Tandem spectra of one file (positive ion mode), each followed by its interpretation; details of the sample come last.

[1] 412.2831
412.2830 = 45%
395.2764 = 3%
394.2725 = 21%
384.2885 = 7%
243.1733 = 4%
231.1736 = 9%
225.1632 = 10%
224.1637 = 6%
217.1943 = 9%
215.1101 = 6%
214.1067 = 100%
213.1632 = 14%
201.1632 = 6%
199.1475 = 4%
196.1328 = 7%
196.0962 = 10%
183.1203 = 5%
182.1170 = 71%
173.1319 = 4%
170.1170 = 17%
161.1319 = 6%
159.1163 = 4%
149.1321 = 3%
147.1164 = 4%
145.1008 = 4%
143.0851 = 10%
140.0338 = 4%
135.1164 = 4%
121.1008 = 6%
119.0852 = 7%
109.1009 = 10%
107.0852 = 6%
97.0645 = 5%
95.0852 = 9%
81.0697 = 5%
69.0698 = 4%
Composition C26H38NO3+; not identified further. tR 558 s.
Peak assignments: 412.2830 = C26H38NO3+ precursor | 394.2725 = C26H36NO2+ | 384.2885 = C25H38NO2+ | 243.1733 = C17H23O+ | 231.1736 = C16H23O+ | 225.1632 = C17H21+ | 224.1637 = C13H22NO2+ | 217.1943 = C16H25+ | 213.1632 = C16H21+ | 201.1632 = C15H21+ | 196.1328 = C11H18NO2+ | 196.0962 = C10H14NO3+ | 182.1170 = C10H16NO2+ | 170.1170 = C9H16NO2+ | 161.1319 = C12H17+ | 147.1164 = C11H15+ | 143.0851 = C11H11+ | 135.1164 = C10H15+ | 119.0852 = C9H11+ | 109.1009 = C8H13+ | 107.0852 = C8H11+ | 97.0645 = C6H9O+ | 95.0852 = C7H11+ | 81.0697 = C6H9+ | 69.0698 = C5H9+

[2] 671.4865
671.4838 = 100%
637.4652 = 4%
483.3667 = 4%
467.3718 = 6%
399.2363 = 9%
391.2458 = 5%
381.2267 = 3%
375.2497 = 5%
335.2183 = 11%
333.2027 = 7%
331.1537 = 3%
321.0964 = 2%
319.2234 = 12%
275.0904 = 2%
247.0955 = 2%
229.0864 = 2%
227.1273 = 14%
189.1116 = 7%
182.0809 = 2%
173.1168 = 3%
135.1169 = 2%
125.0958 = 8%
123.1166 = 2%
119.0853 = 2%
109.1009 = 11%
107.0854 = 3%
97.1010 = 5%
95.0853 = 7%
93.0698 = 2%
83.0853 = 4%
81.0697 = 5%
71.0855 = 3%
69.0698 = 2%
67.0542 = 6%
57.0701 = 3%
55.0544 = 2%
Tentative composition C39H68NaO7+. This scan alone may not settle the call. tR 568 s.
Peak assignments: 671.4838 = C39H68NaO7+ precursor | 483.3667 = C28H51O6+ | 467.3718 = C28H51O5+ | 399.2363 = C21H35O7+ | 381.2267 = C21H33O6+ | 375.2497 = C21H36NaO4+ | 335.2183 = C18H32NaO4+ | 333.2027 = C18H30NaO4+ | 331.1537 = C19H23O5+ | 319.2234 = C18H32NaO3+ | 275.0904 = C15H15O5+ | 247.0955 = C14H15O4+ | 227.1273 = C12H19O4+ | 189.1116 = C9H17O4+ | 173.1168 = C9H17O3+ | 135.1169 = C10H15+ | 125.0958 = C8H13O+ | 119.0853 = C9H11+ | 109.1009 = C8H13+ | 107.0854 = C8H11+ | 97.1010 = C7H13+ | 95.0853 = C7H11+ | 93.0698 = C7H9+ | 83.0853 = C6H11+ | 81.0697 = C6H9+ | 71.0855 = C5H11+ | 69.0698 = C5H9+ | 67.0542 = C5H7+ | 57.0701 = C4H9+ | 55.0544 = C4H7+

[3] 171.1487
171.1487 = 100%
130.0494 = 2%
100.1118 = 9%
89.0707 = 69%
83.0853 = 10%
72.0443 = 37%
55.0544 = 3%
[M+H]+ of C9H18N2O; best candidate, uncertain: 3-Cyclohexyl-1,1-dimethylurea, CN(C)C(=O)NC1CCCCC1. tR 563 s.
Peak assignments: 171.1487 = C9H19N2O+ precursor | 100.1118 = C6H14N+ | 89.0707 = C3H9N2O+ | 83.0853 = C6H11+ | 72.0443 = C3H6NO+ | 55.0544 = C4H7+
Chance of each structure for C9H18N2O [M+H]+: 3-Cyclohexyl-1,1-dimethylurea, CN(C)C(=O)NC1CCCCC1: 0.65 | not listed: 0.35

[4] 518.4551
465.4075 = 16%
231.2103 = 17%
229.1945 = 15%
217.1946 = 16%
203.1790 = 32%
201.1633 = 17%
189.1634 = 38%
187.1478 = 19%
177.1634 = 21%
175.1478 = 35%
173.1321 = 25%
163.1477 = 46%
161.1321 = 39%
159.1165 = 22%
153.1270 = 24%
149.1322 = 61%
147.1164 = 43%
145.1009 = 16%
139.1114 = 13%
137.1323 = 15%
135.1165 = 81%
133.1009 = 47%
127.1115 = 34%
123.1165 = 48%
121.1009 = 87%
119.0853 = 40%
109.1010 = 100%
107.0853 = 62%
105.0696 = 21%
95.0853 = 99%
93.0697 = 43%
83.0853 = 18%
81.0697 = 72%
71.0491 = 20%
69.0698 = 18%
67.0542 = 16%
Ion C33H60NO3+, likely [M+NH4]+ of C33H56O3; structure open. tR 569 s.
Peak assignments: 465.4075 = C33H53O+ | 231.2103 = C17H27+ | 229.1945 = C17H25+ | 217.1946 = C16H25+ | 203.1790 = C15H23+ | 201.1633 = C15H21+ | 189.1634 = C14H21+ | 187.1478 = C14H19+ | 177.1634 = C13H21+ | 175.1478 = C13H19+ | 173.1321 = C13H17+ | 163.1477 = C12H19+ | 161.1321 = C12H17+ | 159.1165 = C12H15+ | 153.1270 = C10H17O+ | 149.1322 = C11H17+ | 147.1164 = C11H15+ | 145.1009 = C11H13+ | 139.1114 = C9H15O+ | 137.1323 = C10H17+ | 135.1165 = C10H15+ | 133.1009 = C10H13+ | 127.1115 = C8H15O+ | 119.0853 = C9H11+ | 109.1010 = C8H13+ | 107.0853 = C8H11+ | 105.0696 = C8H9+ | 95.0853 = C7H11+ | 93.0697 = C7H9+ | 83.0853 = C6H11+ | 81.0697 = C6H9+ | 71.0491 = C4H7O+ | 69.0698 = C5H9+ | 67.0542 = C5H7+

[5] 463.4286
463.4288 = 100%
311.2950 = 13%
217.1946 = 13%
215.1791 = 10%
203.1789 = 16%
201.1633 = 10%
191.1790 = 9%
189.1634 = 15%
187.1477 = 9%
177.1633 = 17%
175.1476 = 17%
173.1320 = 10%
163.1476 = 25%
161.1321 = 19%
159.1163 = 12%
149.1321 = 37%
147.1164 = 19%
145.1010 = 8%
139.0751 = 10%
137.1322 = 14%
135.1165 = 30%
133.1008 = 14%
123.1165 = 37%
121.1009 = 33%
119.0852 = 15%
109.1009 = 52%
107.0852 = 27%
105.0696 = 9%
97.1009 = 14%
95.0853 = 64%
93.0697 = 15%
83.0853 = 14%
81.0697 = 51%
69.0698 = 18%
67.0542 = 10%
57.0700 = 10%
Candidate ion formulas, none certain: C34H55+, score 0.85. Under C34H55+: main product ions: 217.1946 C16H25+, 215.1791 C16H23+, 203.1789 C15H23+, 201.1633 C15H21+, 191.1790 C14H23+, 189.1634 C14H21+, 187.1477 C14H19+, 177.1633 C13H21+, 175.1476 C13H19+, 173.1320 C13H17+, 163.1476 C12H19+, 161.1321 C12H17+, 159.1163 C12H15+, 149.1321 C11H17+, 147.1164 C11H15+, 145.1010 C11H13+, 137.1322 C10H17+, 135.1165 C10H15+, 133.1008 C10H13+, 119.0852 C9H11+, 109.1009 C8H13+, 107.0852 C8H11+, 105.0696 C8H9+, 97.1009 C7H13+, 95.0853 C7H11+, 93.0697 C7H9+, 83.0853 C6H11+, 81.0697 C6H9+, 69.0698 C5H9+, 67.0542 C5H7+, 57.0700 C4H9+. tR 566 s.

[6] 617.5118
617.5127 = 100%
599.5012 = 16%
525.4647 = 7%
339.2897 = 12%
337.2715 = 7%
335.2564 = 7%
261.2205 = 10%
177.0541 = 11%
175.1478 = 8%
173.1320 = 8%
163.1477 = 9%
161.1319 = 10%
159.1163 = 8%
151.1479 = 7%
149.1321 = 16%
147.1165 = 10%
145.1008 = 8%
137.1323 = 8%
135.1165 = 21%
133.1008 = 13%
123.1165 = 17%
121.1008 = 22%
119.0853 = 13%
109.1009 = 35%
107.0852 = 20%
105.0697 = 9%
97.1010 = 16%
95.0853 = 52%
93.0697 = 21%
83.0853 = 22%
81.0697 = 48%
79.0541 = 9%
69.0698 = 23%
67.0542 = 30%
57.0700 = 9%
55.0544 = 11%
Tentative composition C39H69O5+. tR 561 s.
Peak assignments: 617.5127 = C39H69O5+ precursor | 599.5012 = C39H67O4+ | 525.4647 = C36H61O2+ | 339.2897 = C21H39O3+ | 335.2564 = C21H35O3+ | 261.2205 = C18H29O+ | 177.0541 = C10H9O3+ | 175.1478 = C13H19+ | 173.1320 = C13H17+ | 163.1477 = C12H19+ | 161.1319 = C12H17+ | 159.1163 = C12H15+ | 151.1479 = C11H19+ | 149.1321 = C11H17+ | 147.1165 = C11H15+ | 145.1008 = C11H13+ | 137.1323 = C10H17+ | 135.1165 = C10H15+ | 133.1008 = C10H13+ | 119.0853 = C9H11+ | 109.1009 = C8H13+ | 107.0852 = C8H11+ | 105.0697 = C8H9+ | 97.1010 = C7H13+ | 95.0853 = C7H11+ | 93.0697 = C7H9+ | 83.0853 = C6H11+ | 81.0697 = C6H9+ | 79.0541 = C6H7+ | 69.0698 = C5H9+ | 67.0542 = C5H7+ | 57.0700 = C4H9+ | 55.0544 = C4H7+

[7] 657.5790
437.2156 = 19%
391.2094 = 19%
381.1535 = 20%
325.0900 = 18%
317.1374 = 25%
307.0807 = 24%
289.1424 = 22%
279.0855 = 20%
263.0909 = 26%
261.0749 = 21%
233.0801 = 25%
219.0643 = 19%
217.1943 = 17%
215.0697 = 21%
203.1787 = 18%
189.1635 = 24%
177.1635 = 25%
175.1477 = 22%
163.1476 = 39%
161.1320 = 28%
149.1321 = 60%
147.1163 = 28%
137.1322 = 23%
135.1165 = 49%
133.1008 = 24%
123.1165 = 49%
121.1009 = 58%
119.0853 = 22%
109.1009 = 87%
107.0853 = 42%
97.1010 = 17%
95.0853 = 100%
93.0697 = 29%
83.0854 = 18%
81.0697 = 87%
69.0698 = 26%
Candidate ion formulas, none certain: C43H77O4+, score 0.63. If right, neutral C43H76O4, [M+H]+. Under C43H77O4+: fragments: 217.1943 C16H25+, 203.1787 C15H23+, 189.1635 C14H21+, 177.1635 C13H21+, 175.1477 C13H19+, 163.1476 C12H19+, 161.1320 C12H17+, 149.1321 C11H17+, 147.1163 C11H15+, 137.1322 C10H17+, 135.1165 C10H15+, 133.1008 C10H13+, 119.0853 C9H11+, 109.1009 C8H13+, 107.0853 C8H11+, 97.1010 C7H13+, 95.0853 C7H11+, 93.0697 C7H9+, 83.0854 C6H11+, 81.0697 C6H9+, 69.0698 C5H9+. tR 559 s.

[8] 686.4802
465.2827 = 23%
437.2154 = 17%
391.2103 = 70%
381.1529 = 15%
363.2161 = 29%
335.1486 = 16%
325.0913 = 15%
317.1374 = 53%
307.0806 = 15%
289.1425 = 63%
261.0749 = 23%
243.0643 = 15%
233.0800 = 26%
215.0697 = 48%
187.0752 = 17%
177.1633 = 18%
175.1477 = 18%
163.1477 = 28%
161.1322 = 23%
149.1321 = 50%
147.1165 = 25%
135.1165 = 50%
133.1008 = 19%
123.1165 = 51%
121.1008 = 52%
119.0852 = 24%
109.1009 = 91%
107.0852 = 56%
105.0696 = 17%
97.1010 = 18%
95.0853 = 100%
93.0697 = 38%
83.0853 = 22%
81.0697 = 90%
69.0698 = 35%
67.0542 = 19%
Candidate ion formulas, none certain: C37H68NO10+, score 0.42. Low-mass fragments fit 163.1477 C12H19+, 161.1322 C12H17+, 149.1321 C11H17+, 147.1165 C11H15+, 135.1165 C10H15+, 133.1008 C10H13+, 119.0852 C9H11+, 109.1009 C8H13+, 107.0852 C8H11+, 105.0696 C8H9+, 97.1010 C7H13+, 95.0853 C7H11+, 93.0697 C7H9+, 83.0853 C6H11+, 81.0697 C6H9+, 69.0698 C5H9+, 67.0542 C5H7+. tR 560 s.

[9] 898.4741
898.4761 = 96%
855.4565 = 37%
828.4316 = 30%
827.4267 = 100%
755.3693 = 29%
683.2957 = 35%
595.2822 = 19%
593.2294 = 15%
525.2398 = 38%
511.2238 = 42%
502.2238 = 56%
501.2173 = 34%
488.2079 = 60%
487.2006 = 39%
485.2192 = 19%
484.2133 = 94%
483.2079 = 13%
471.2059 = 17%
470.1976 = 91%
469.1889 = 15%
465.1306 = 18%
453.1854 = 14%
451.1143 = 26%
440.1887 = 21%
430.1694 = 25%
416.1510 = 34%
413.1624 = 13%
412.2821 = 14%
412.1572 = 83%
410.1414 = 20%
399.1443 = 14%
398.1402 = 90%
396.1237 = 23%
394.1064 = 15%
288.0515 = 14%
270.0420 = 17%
No confident match or formula. tR 559 s.

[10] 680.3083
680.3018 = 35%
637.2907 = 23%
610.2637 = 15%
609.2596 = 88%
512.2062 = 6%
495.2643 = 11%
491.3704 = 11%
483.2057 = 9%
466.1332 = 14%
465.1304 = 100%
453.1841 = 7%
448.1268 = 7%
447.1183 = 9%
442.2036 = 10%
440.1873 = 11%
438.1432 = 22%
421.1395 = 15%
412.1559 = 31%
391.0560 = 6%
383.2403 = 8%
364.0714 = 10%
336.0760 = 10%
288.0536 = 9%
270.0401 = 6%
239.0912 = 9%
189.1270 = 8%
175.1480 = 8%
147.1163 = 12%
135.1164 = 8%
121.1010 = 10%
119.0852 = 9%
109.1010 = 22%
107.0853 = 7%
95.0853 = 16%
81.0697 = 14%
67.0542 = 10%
Candidate ion formulas, none certain: C34H50NO11S+, score 0.16. Low-mass fragments fit 147.1163 C11H15+, 135.1164 C10H15+, 119.0852 C9H11+, 109.1010 C8H13+, 107.0853 C8H11+, 95.0853 C7H11+, 81.0697 C6H9+, 67.0542 C5H7+. tR 572 s.

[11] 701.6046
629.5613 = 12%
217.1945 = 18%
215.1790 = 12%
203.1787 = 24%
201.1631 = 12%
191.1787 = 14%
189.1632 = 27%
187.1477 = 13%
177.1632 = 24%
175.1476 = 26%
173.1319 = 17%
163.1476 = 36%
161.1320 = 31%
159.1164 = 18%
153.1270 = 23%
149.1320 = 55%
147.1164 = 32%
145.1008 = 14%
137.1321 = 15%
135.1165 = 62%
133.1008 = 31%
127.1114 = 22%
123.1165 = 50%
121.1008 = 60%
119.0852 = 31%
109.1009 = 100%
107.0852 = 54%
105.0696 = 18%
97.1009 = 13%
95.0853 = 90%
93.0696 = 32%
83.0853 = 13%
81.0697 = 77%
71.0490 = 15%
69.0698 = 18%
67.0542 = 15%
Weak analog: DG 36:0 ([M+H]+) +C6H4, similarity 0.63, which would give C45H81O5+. Candidate ion formulas, none certain: C45H81O5+, score 0.64. If right, neutral C45H80O5, [M+H]+. Under C45H81O5+: fragments: 217.1945 C16H25+, 215.1790 C16H23+, 203.1787 C15H23+, 201.1631 C15H21+, 191.1787 C14H23+, 189.1632 C14H21+, 187.1477 C14H19+, 177.1632 C13H21+, 175.1476 C13H19+, 173.1319 C13H17+, 163.1476 C12H19+, 161.1320 C12H17+, 159.1164 C12H15+, 153.1270 C10H17O+, 149.1320 C11H17+, 147.1164 C11H15+, 145.1008 C11H13+, 137.1321 C10H17+, 135.1165 C10H15+, 133.1008 C10H13+, 127.1114 C8H15O+, 119.0852 C9H11+, 109.1009 C8H13+, 107.0852 C8H11+, 105.0696 C8H9+, 97.1009 C7H13+, 95.0853 C7H11+, 93.0696 C7H9+, 83.0853 C6H11+, 81.0697 C6H9+, 71.0490 C4H7O+, 69.0698 C5H9+, 67.0542 C5H7+. tR 557 s.

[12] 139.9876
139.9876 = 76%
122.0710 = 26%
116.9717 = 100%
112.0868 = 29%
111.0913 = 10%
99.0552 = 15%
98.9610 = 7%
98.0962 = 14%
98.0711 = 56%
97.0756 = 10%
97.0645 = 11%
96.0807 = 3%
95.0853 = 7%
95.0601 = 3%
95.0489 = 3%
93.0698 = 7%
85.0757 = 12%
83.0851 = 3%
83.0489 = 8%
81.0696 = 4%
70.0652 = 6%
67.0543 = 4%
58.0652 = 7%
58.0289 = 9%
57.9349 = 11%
Unknown. tR 564 s.

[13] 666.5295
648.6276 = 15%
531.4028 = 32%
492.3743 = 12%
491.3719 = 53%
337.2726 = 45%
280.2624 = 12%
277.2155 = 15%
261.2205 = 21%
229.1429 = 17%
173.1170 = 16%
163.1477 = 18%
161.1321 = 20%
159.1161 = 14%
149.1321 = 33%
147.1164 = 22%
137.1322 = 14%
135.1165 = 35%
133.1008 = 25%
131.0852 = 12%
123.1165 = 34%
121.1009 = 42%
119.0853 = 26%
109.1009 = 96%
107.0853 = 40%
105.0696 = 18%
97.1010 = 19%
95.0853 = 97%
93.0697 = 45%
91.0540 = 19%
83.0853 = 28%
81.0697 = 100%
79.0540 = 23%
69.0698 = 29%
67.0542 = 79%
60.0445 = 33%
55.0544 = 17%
Tentative composition C39H72NO7+. This ion alone may not settle the call. tR 571 s.
Peak assignments: 491.3719 = C30H51O5+ | 337.2726 = C21H37O3+ | 280.2624 = C18H34NO+ | 277.2155 = C18H29O2+ | 261.2205 = C18H29O+ | 229.1429 = C12H21O4+ | 173.1170 = C9H17O3+ | 163.1477 = C12H19+ | 161.1321 = C12H17+ | 159.1161 = C12H15+ | 149.1321 = C11H17+ | 147.1164 = C11H15+ | 137.1322 = C10H17+ | 135.1165 = C10H15+ | 133.1008 = C10H13+ | 131.0852 = C10H11+ | 119.0853 = C9H11+ | 109.1009 = C8H13+ | 107.0853 = C8H11+ | 105.0696 = C8H9+ | 97.1010 = C7H13+ | 95.0853 = C7H11+ | 93.0697 = C7H9+ | 91.0540 = C7H7+ | 83.0853 = C6H11+ | 81.0697 = C6H9+ | 79.0540 = C6H7+ | 69.0698 = C5H9+ | 67.0542 = C5H7+ | 55.0544 = C4H7+

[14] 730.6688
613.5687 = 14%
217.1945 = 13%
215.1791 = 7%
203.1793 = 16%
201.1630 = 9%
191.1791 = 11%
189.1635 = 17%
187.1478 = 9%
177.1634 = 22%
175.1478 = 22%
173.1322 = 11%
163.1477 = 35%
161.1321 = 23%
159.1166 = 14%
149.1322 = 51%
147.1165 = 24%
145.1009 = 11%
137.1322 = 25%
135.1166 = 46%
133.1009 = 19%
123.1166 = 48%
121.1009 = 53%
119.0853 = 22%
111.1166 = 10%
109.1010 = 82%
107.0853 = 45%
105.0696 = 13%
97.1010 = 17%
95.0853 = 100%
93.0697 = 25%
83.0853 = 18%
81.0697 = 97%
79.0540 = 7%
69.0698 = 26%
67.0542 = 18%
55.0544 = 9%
Tentative composition C47H88NO4+. tR 566 s.
Peak assignments: 613.5687 = C45H73+ | 217.1945 = C16H25+ | 215.1791 = C16H23+ | 203.1793 = C15H23+ | 201.1630 = C15H21+ | 191.1791 = C14H23+ | 189.1635 = C14H21+ | 187.1478 = C14H19+ | 177.1634 = C13H21+ | 175.1478 = C13H19+ | 173.1322 = C13H17+ | 163.1477 = C12H19+ | 161.1321 = C12H17+ | 159.1166 = C12H15+ | 149.1322 = C11H17+ | 147.1165 = C11H15+ | 145.1009 = C11H13+ | 137.1322 = C10H17+ | 135.1166 = C10H15+ | 133.1009 = C10H13+ | 119.0853 = C9H11+ | 111.1166 = C8H15+ | 109.1010 = C8H13+ | 107.0853 = C8H11+ | 105.0696 = C8H9+ | 97.1010 = C7H13+ | 95.0853 = C7H11+ | 93.0697 = C7H9+ | 83.0853 = C6H11+ | 81.0697 = C6H9+ | 79.0540 = C6H7+ | 69.0698 = C5H9+ | 67.0542 = C5H7+ | 55.0544 = C4H7+

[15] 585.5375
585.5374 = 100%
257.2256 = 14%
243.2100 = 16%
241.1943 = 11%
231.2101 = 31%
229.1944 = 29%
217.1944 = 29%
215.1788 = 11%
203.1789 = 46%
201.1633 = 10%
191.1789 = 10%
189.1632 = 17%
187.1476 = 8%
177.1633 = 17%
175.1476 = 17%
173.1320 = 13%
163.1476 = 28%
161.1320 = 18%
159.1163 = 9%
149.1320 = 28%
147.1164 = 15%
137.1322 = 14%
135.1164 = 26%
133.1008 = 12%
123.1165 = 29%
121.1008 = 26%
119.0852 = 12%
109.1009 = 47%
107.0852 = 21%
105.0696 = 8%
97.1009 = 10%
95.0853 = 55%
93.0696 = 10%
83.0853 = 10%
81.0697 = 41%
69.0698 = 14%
Candidate ion formulas, none certain: C43H69+, score 0.85. Under C43H69+: peaks explained: 257.2256 C19H29+, 243.2100 C18H27+, 241.1943 C18H25+, 231.2101 C17H27+, 229.1944 C17H25+, 217.1944 C16H25+, 215.1788 C16H23+, 203.1789 C15H23+, 201.1633 C15H21+, 191.1789 C14H23+, 189.1632 C14H21+, 187.1476 C14H19+, 177.1633 C13H21+, 175.1476 C13H19+, 173.1320 C13H17+, 163.1476 C12H19+, 161.1320 C12H17+, 159.1163 C12H15+, 149.1320 C11H17+, 147.1164 C11H15+, 137.1322 C10H17+, 135.1164 C10H15+, 133.1008 C10H13+, 119.0852 C9H11+, 109.1009 C8H13+, 107.0852 C8H11+, 105.0696 C8H9+, 97.1009 C7H13+, 95.0853 C7H11+, 93.0696 C7H9+, 83.0853 C6H11+, 81.0697 C6H9+, 69.0698 C5H9+. tR 558 s.

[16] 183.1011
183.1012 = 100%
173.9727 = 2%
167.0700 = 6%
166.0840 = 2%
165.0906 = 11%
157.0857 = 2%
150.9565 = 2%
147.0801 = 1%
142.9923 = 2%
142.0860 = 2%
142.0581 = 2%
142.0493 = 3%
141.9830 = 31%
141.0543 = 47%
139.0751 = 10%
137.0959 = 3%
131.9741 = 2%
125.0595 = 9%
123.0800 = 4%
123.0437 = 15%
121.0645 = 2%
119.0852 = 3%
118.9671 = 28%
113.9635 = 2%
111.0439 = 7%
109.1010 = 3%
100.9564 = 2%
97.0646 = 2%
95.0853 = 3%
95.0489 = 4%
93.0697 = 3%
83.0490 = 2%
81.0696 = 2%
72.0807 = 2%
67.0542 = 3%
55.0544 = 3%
Ion C10H15O3+, likely [M+H]+ of C10H14O3; structure open. tR 562 s.
Peak assignments: 183.1012 = C10H15O3+ precursor | 167.0700 = C9H11O3+ | 165.0906 = C10H13O2+ | 141.0543 = C7H9O3+ | 139.0751 = C8H11O2+ | 137.0959 = C9H13O+ | 125.0595 = C7H9O2+ | 123.0800 = C8H11O+ | 123.0437 = C7H7O2+ | 119.0852 = C9H11+ | 111.0439 = C6H7O2+ | 109.1010 = C8H13+ | 97.0646 = C6H9O+ | 95.0853 = C7H11+ | 95.0489 = C6H7O+ | 93.0697 = C7H9+ | 67.0542 = C5H7+ | 55.0544 = C4H7+

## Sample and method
Organism: Alternaria
Acquired on: Q Exactive
Preparation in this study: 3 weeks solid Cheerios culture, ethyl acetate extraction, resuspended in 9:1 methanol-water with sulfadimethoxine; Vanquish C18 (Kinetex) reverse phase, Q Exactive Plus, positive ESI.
Extract: ethyl acetate
Material: fungal culture extract
Method: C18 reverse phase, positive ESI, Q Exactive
Time: 3 weeks
Title: Chemical and Genetic Fungal Diversity
